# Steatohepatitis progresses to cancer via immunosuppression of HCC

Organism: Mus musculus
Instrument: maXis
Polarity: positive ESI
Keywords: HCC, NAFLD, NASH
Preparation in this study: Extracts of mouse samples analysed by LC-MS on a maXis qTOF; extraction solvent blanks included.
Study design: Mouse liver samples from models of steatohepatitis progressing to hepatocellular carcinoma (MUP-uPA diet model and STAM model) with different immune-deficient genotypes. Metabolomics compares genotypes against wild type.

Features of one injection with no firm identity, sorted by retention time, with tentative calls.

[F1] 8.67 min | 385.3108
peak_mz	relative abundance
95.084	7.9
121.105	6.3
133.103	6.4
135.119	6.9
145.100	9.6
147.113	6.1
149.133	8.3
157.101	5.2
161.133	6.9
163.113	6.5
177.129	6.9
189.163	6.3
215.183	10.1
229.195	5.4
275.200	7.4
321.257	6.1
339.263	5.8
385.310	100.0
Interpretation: Composition C26H41O2+; not identified further.

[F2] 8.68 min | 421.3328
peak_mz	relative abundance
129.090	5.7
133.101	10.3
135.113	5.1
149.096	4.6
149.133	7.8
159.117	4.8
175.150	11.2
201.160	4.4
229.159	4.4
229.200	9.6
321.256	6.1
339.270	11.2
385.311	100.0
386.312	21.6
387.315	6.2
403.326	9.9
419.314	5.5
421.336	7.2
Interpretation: Tentatively CCOC(=O)CCC(C)C1CCC2C3CCC4CC(O)CCC4(C)C3CC(O)C12C or a related isomer (C26H44O4, [M+H]+).
Chance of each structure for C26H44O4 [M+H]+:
- CCOC(=O)CCC(C)C1CCC2C3CCC4CC(O)CCC4(C)C3CC(O)C12C 19%
- CCOC(=O)CCC(C)C1CCC2C3CC(O)C4CC(O)CCC4(C)C3CCC12C 6%
- CCOC(=O)CCC(C)C1CCC2C3C(O)CC4CC(O)CCC4(C)C3CCC12C 5%
- not listed 70%
Fragment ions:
- 421.336: C26H45O4+ (precursor)
- 385.311: C26H41O2+
- 339.270: C24H35O+
- 321.256: C24H33+
- 229.159: C16H21O+
- 159.117: C12H15+
- 149.133: C11H17+
- 149.096: C10H13O+
- 133.101: C10H13+
- 129.090: C7H13O2+

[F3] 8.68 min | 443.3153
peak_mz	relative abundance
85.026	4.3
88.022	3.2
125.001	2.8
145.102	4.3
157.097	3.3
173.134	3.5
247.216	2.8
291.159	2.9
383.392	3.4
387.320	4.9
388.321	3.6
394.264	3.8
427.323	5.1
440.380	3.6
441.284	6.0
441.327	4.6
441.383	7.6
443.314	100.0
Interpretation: Composition C26H44NaO4+; not identified further. This ion alone may not settle the call.

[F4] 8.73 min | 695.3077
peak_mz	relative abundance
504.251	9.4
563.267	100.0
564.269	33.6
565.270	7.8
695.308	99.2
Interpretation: Tentatively C=Cc1c(C)c2cc3[nH]c(cc4nc(cc5nc(cc1[nH]2)C(C)=C5CCC(=O)OC1OC(CO)C(O)C1O)C(CCC(=O)O)=C4C)c(C)c3C=C or a related isomer (C39H42N4O8, [M+H]+).
Chance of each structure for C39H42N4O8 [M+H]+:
- C=Cc1c(C)c2cc3[nH]c(cc4nc(cc5nc(cc1[nH]2)C(C)=C5CCC(=O)OC1OC(CO)C(O)C1O)C(CCC(=O)O)=C4C)c(C)c3C=C 41%
- C=CC1=C(C)C2=CC3=NC(=CC4=NC(=CC5=NC(=CC1=N2)C(C)=C5CC)C(C)=C4CCC(=O)O)C(CCC(=O)OC1OCC(O)C(O)C1O)=C3C (in silico) 3%
- not listed 56%
Fragment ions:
- 695.308: C39H43N4O8+ (precursor)
- 563.267: C34H35N4O4+

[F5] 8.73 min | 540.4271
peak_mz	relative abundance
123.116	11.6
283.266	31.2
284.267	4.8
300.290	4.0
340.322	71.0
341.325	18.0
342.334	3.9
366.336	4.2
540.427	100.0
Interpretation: Ion C31H58NO6+, likely [M+H]+ of C31H57NO6; structure open.
Chance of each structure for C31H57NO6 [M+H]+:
- CCCCCCCCCCCCCCCC(=O)OCCN1C(C)(C)CC(OC(=O)CCC(=O)O)CC1(C)C (in silico) 23%
- not listed 77%
Fragment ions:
- 540.427: C31H58NO6+ (precursor)
- 366.336: C23H44NO2+
- 340.322: C21H42NO2+
- 300.290: C18H38NO2+
- 123.116: C9H15+

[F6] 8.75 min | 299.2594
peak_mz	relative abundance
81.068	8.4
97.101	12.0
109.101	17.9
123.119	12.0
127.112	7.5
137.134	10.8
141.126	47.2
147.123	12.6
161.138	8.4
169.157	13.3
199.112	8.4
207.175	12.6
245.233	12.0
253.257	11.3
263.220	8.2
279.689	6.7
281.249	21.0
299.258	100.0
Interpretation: Composition C18H35O3+; not identified further.

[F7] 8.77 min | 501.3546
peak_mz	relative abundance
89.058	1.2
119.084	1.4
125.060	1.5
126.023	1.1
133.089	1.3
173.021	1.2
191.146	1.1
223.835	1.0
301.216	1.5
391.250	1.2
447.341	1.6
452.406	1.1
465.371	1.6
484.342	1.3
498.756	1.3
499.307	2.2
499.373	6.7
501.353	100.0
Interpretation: Tentative composition C29H50NaO5+. This ion alone may not settle the call.

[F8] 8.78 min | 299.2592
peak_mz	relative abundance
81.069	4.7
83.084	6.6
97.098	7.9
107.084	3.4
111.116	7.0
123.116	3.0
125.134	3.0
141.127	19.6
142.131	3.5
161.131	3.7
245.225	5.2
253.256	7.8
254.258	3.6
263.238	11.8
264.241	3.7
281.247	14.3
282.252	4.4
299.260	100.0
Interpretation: Ion C18H35O3+, likely [M+H]+ of C18H34O3; structure open.
Chance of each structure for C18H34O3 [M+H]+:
- 10-Oxooctadecanoic acid, CCCCCCCCC(=O)CCCCCCCCC(=O)O 26%
- FA 18:1+1O, CCCCCCCCC1OC1CCCCCCCC(=O)O 5%
- not listed 69%
Fragment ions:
- 299.260: C18H35O3+ (precursor)
- 281.247: C18H33O2+
- 263.238: C18H31O+
- 245.225: C18H29+
- 141.127: C9H17O+
- 123.116: C9H15+
- 111.116: C8H15+
- 81.069: C6H9+

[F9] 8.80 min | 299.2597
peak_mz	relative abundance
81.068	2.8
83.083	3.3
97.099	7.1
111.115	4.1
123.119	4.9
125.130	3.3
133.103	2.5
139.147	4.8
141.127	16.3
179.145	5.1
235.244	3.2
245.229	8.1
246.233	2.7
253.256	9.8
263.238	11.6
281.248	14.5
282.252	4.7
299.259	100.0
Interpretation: Composition C18H35O3+; not identified further. A better scan would help confirm this.

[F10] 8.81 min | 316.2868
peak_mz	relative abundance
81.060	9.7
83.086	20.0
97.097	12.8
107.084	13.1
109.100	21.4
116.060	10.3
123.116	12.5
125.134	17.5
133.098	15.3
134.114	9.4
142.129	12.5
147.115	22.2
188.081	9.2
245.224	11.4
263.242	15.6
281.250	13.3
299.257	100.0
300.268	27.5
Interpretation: Tentative composition C18H38NO3+. A better scan would help confirm this.

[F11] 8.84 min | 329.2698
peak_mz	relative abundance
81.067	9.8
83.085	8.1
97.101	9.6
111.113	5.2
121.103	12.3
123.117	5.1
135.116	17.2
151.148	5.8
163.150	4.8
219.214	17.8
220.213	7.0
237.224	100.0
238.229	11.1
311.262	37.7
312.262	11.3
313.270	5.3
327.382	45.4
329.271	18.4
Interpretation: Composition C19H37O4+; not identified further. A better scan would help confirm this.

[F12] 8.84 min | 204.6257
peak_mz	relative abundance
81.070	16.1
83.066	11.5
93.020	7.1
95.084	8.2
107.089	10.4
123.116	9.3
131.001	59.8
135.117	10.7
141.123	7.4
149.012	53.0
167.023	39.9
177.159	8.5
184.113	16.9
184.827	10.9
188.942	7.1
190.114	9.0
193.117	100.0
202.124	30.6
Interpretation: No confident formula. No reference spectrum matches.

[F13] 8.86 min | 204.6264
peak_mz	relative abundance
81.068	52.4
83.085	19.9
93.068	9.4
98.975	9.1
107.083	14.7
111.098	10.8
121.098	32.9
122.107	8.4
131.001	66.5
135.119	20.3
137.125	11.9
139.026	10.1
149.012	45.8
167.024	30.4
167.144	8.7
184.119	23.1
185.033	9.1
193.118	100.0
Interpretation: No confident formula. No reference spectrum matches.

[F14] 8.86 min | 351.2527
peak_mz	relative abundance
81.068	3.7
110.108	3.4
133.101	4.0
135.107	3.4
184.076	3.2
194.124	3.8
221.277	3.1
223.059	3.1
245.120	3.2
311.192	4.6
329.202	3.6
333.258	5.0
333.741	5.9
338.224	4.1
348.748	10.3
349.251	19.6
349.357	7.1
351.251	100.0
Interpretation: Composition C19H36NaO4+; not identified further. This ion alone may not settle the call.

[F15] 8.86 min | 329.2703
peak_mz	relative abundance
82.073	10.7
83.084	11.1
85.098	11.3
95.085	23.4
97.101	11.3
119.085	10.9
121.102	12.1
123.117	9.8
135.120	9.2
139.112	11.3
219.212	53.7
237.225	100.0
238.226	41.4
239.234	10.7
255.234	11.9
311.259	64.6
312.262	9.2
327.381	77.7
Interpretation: Ion C19H37O4+, likely [M+H]+ of C19H36O4; structure open. Much of the strong signal is not assigned to this ion.

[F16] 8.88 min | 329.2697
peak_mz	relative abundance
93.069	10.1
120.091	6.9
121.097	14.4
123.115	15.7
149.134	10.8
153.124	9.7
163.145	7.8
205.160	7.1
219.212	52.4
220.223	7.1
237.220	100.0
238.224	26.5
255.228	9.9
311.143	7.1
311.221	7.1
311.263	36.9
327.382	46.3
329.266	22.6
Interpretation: Ion C19H37O4+, likely [M+H]+ of C19H36O4; structure open.
Fragment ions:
- 329.266: C19H37O4+ (precursor)
- 237.220: C16H29O+
- 219.212: C16H27+
- 93.069: C7H9+

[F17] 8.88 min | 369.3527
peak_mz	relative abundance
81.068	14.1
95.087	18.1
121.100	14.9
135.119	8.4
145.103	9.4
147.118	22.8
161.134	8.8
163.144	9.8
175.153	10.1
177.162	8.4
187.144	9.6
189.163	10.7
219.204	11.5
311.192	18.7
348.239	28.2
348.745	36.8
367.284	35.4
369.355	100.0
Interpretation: Tentative composition C27H45+.

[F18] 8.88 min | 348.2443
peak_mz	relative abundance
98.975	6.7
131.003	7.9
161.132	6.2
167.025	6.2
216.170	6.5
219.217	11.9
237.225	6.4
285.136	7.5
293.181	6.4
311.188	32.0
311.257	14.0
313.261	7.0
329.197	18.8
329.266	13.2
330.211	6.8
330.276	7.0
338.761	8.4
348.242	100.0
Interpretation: By mass alone: 161.132 C12H17+. No confident formula. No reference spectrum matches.

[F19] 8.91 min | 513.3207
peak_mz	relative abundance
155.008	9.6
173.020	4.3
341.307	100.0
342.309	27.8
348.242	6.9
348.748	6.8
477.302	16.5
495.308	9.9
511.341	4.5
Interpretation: Likely the lipid LPG 18:0 (C24H49O9P, [M+H]+).
Fragment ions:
- 495.308: C24H48O8P+
- 341.307: C21H41O3+
- 173.020: C3H10O6P+

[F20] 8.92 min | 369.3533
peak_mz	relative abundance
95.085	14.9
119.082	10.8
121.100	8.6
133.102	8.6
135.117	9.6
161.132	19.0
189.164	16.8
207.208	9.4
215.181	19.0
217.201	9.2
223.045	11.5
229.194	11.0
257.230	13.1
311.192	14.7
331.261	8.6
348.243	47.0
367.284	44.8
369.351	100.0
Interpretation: Composition C27H45+; not identified further. A better scan would help confirm this.

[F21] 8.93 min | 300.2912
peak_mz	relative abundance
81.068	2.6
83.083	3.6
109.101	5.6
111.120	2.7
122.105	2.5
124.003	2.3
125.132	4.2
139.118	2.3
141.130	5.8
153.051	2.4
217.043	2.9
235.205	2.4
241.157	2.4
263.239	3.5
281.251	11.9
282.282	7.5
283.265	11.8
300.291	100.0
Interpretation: Composition C18H38NO2+; not identified further.

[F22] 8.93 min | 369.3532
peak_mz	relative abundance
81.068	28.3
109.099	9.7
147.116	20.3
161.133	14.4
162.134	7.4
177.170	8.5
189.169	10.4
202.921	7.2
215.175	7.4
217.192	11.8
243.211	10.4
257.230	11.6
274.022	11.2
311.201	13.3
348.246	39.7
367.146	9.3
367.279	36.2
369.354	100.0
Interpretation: Composition C27H45+; not identified further. A better scan would help confirm this. Much of the strong signal is not assigned to this ion.

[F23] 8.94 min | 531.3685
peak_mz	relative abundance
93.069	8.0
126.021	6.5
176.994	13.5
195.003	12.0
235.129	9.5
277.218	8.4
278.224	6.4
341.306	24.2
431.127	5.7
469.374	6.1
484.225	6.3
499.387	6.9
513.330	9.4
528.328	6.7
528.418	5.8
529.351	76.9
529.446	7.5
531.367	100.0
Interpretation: Tentative composition C30H52NaO6+. A better scan would help confirm this.

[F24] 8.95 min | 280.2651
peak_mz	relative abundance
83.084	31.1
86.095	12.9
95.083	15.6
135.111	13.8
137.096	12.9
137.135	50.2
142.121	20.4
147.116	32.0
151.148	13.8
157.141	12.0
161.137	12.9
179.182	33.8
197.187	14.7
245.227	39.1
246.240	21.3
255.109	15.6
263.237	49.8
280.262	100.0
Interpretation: Tentative composition C18H34NO+.

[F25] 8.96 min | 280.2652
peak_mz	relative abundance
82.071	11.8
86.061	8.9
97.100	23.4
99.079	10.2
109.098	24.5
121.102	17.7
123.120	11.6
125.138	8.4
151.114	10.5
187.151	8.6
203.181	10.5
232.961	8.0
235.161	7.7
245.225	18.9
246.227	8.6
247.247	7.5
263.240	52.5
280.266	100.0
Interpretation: By mass alone: 121.102 C9H13+, 86.061 C4H8NO+. No confident formula. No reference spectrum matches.
